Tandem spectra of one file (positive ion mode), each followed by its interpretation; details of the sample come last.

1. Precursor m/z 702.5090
184.0250; 999 "C7H6NO5+" / 683.6709; 68 / 684.6285; 129
-> Best ion formula, uncertain: C38H73NO8P+. Class: Glycerophospholipids. This scan alone may not settle the call. Confidence 0.84. It comes off at 16.1 min.

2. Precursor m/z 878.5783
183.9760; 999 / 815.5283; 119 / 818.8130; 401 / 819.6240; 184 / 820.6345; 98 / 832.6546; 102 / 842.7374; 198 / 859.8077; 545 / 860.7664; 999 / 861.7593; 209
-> Best ion formula, uncertain: C45H85NO13P+. This scan alone may not settle the call. Some main peaks are unassigned, so the spectrum may be mixed. It comes off at 16.1 min.

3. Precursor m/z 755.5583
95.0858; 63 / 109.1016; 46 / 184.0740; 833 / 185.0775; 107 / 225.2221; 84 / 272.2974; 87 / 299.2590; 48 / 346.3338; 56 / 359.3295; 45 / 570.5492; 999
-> Candidate ion formulas, none certain: C45H75N2O7+ (83% of fragment height). Low-mass fragments fit 95.0858 C7H11+. It comes off at 16.2 min.

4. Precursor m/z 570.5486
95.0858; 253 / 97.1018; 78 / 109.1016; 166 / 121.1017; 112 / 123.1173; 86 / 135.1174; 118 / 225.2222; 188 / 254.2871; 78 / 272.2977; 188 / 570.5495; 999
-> Low-mass fragments fit 135.1174 C10H15+, 123.1173 C9H15+, 121.1017 C9H13+, 109.1016 C8H13+, 97.1018 C7H13+, 95.0858 C7H11+. It comes off at 16.2 min.

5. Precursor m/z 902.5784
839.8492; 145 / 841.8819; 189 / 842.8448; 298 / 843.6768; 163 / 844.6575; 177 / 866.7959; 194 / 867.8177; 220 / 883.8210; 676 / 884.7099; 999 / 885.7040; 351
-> Best ion formula, uncertain: C47H85NO13P+. This scan alone may not settle the call. Some main peaks are unassigned, so the spectrum may be mixed. It comes off at 16.1 min.

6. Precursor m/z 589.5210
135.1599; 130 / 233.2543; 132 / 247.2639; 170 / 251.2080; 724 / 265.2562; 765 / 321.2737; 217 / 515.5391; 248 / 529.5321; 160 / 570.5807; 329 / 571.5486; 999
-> Composition C38H69O4+; not identified further. This scan alone may not settle the call. Some main peaks are unassigned, so the spectrum may be mixed. It comes off at 16.2 min.

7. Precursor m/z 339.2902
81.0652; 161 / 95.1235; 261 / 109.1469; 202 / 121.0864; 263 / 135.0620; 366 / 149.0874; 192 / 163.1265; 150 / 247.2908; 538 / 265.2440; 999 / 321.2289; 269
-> Best ion formula, uncertain: C21H39O3+. This scan alone may not settle the call. Some main peaks are unassigned, so the spectrum may be mixed. It comes off at 16.0 min.

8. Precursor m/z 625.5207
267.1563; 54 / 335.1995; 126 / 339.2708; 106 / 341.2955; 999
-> Composition C41H69O4+; not identified further. This scan alone may not settle the call. Some main peaks are unassigned, so the spectrum may be mixed. It comes off at 16.1 min.

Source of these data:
Source: Homo sapiens
MS platform: LTQ Orbitrap Velos
Material: cells
Treatment: SARS-CoV-2 infection (USA-WA1/2020)
Time: 24 h
Strain: HEK293T-ACE2
Project: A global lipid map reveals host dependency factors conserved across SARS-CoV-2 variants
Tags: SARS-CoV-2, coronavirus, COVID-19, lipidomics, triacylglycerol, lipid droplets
